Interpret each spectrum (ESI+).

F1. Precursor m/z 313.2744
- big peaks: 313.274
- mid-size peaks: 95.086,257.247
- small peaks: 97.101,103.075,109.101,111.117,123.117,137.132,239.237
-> Likely the lipid MG 16:0 (C19H38O4, [M+H-H2O]+). (p = 0.74). RT = 24.8 min.
Peak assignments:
  313.274: precursor
  257.247: C16H33O2+ (C3H4O lost)
  239.237: C16H31O+ (C3H6O2 lost)
  137.132: C10H17+
  123.117: C9H15+
  111.117: C8H15+
  109.101: C8H13+
  103.075: C5H11O2+
  97.101: C7H13+
  95.086: C7H11+

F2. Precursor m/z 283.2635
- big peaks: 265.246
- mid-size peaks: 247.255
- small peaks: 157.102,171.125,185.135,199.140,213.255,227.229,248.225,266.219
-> Ion formula probably C18H35O2+. Some main peaks are unassigned, so the spectrum may be mixed. RT = 26.6 min

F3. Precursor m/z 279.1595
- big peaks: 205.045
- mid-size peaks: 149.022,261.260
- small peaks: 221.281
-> Ion formula probably C16H23O4+. Some main peaks are unassigned, so the spectrum may be mixed. RT = 25.8 min

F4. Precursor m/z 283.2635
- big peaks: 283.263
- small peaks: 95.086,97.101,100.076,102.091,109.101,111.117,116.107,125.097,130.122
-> Ion formula probably C18H35O2+. RT = 26.5 min

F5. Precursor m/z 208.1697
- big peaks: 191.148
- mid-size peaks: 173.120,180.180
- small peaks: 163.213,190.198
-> Ion formula probably C13H22NO+. Some main peaks are unassigned, so the spectrum may be mixed. RT = 26.8 min

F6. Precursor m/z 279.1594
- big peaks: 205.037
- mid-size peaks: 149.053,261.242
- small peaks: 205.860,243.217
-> Ion formula C16H23O4+; adduct and structure open. This scan alone may not settle the call. Some main peaks are unassigned, so the spectrum may be mixed. RT = 24.7 min

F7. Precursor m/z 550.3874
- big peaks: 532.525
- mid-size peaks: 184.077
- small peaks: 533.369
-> Ion formula probably C28H57NO7P+. Some main peaks are unassigned, so the spectrum may be mixed. RT = 24.6 min

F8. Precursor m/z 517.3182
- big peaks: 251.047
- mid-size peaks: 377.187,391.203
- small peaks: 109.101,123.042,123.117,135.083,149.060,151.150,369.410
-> Fragments with one fitting formula: 123.117 C9H15+, 109.101 C8H13+. No confident formula. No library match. RT = 26.9 min

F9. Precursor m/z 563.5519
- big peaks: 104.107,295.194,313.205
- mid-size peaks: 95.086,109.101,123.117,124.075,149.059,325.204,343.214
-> Fragments with one fitting formula: 123.117 C9H15+, 109.101 C8H13+, 104.107 C5H14NO+, 95.086 C7H11+. Commonly read as 104.107 (choline), though other structures fit. No confident formula. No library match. RT = 24.9 min

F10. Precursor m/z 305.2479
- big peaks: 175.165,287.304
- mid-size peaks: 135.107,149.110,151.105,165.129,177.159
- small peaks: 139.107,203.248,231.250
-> Ion formula C20H33O2+; adduct and structure open. This scan alone may not settle the call. Some main peaks are unassigned, so the spectrum may be mixed. RT = 25.7 min

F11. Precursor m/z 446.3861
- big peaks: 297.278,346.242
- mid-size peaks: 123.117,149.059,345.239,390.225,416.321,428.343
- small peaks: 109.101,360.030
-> Fragments with one fitting formula: 123.117 C9H15+, 109.101 C8H13+. No confident formula. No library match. RT = 26.5 min

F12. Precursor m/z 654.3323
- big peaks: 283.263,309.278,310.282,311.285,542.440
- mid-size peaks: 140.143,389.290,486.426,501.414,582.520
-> Fragments with one fitting formula: 140.143 C9H18N+. No confident formula. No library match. RT = 25.1 min

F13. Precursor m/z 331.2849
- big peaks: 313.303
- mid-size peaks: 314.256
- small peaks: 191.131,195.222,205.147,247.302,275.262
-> Ion formula probably C19H39O4+. This scan alone may not settle the call. Some main peaks are unassigned, so the spectrum may be mixed. RT = 24.8 min

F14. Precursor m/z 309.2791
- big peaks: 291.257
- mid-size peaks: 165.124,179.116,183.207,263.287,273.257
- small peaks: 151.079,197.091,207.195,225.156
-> Ion formula probably C20H37O2+. Some main peaks are unassigned, so the spectrum may be mixed. RT = 25.9 min

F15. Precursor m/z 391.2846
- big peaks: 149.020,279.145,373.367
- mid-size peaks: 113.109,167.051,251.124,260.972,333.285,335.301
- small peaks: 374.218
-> Ion formula probably C24H39O4+. Some main peaks are unassigned, so the spectrum may be mixed. RT = 25.8 min

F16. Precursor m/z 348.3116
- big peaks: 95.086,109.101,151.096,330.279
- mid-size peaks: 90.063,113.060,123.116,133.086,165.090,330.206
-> Fragments with one fitting formula: 123.116 C9H15+, 113.060 C6H9O2+, 109.101 C8H13+, 95.086 C7H11+. No confident formula. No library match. RT = 24.9 min

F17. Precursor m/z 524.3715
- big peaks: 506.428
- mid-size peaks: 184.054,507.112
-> Ion formula C26H55NO7P+; adduct and structure open. This scan alone may not settle the call. Some main peaks are unassigned, so the spectrum may be mixed. RT = 25.1 min

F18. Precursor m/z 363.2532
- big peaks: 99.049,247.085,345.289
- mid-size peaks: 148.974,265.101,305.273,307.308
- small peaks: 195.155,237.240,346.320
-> Ion formula C22H35O4+; adduct and structure open. This scan alone may not settle the call. Some main peaks are unassigned, so the spectrum may be mixed. RT = 26.2 min

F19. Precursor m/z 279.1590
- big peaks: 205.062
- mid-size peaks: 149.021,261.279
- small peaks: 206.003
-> Ion formula C16H23O4+; adduct and structure open. This scan alone may not settle the call. Some main peaks are unassigned, so the spectrum may be mixed. RT = 26.9 min

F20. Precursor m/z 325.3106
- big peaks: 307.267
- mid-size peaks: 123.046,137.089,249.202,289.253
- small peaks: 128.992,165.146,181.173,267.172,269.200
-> Ion formula probably C21H41O2+. This scan alone may not settle the call. Some main peaks are unassigned, so the spectrum may be mixed. RT = 26.4 min

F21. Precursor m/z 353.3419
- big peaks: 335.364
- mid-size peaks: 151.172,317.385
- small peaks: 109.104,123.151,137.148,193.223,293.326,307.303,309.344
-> Ion formula C23H45O2+; adduct and structure open. This scan alone may not settle the call. Some main peaks are unassigned, so the spectrum may be mixed. RT = 26.0 min

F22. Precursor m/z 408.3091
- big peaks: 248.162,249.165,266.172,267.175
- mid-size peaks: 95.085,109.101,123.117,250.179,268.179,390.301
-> Ion formula probably C24H42NO4+. This scan alone may not settle the call. RT = 26.4 min

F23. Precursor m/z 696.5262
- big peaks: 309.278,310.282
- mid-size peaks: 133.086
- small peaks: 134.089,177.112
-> Ion formula C36H74NO11+; adduct and structure open. Class: Fatty Acyls. (p = 0.95). RT = 24.6 min.
Peak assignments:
  309.278: C20H37O2+
  133.086: C6H13O3+

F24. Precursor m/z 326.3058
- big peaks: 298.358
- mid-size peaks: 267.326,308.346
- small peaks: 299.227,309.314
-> Ion formula C20H40NO2+; adduct and structure open. Some main peaks are unassigned, so the spectrum may be mixed. RT = 24.2 min

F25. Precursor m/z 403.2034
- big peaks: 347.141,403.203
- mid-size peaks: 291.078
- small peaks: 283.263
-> Ion formula probably C23H32O4P+. (p = 0.60). RT = 26.9 min.
Candidates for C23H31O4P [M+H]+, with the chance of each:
  Cc1cc2c(c(C(C)(C)C)c1)OP(=O)(O)Oc1c(cc(C)cc1C(C)(C)C)C2 0.16
  not listed 0.84
Peak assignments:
  403.203: precursor
  347.141: C19H24O4P+ (C4H8 lost)
  291.078: C15H16O4P+

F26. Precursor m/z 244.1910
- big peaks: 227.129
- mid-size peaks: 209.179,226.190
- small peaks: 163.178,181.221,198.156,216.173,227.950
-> Ion formula C13H26NO3+; adduct and structure open. This scan alone may not settle the call. Some main peaks are unassigned, so the spectrum may be mixed. RT = 26.6 min

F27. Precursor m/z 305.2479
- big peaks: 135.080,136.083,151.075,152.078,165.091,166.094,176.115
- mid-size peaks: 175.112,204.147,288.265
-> Ion formula C20H33O2+; adduct and structure open. RT = 25.6 min

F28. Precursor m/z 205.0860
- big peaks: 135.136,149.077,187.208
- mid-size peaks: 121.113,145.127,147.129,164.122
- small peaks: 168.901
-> Ion formula C12H13O3+; adduct and structure open. This scan alone may not settle the call. Some main peaks are unassigned, so the spectrum may be mixed. RT = 24.5 min

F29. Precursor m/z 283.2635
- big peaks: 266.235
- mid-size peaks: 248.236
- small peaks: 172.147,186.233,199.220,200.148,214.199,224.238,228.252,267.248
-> Ion formula C18H35O2+; adduct and structure open. This scan alone may not settle the call. RT = 26.5 min

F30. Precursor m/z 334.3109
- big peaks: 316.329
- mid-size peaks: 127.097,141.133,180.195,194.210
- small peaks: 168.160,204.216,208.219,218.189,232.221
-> Ion formula C22H40NO+; adduct and structure open. This scan alone may not settle the call. Some main peaks are unassigned, so the spectrum may be mixed. RT = 25.3 min

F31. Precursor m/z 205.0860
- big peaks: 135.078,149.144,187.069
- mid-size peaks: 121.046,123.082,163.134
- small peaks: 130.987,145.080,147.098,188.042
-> Ion formula C12H13O3+; adduct and structure open. This scan alone may not settle the call. Some main peaks are unassigned, so the spectrum may be mixed. RT = 25.9 min

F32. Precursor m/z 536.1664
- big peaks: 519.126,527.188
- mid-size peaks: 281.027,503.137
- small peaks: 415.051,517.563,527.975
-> Likely siloxane background ion. This scan alone may not settle the call. (p = 0.93). RT = 24.2 min

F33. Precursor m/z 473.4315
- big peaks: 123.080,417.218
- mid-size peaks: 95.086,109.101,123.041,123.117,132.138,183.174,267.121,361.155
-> Fragments with one fitting formula: 132.138 C7H18NO+, 123.117 C9H15+, 109.101 C8H13+, 95.086 C7H11+. No confident formula. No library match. RT = 26.5 min

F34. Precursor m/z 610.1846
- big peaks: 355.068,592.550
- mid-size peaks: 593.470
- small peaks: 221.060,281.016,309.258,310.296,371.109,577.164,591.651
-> Likely siloxane background ion. This scan alone may not settle the call. (p = 0.93). RT = 25.5 min

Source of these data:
Organism: Homo sapiens
Acquired on: LTQ Orbitrap Velos
Sample: material: primary lung fibroblasts; method: lipidomics LC-MS/MS, HSST3 column, positive mode; time: 48 h; treatment: icMERS-CoV infection
Data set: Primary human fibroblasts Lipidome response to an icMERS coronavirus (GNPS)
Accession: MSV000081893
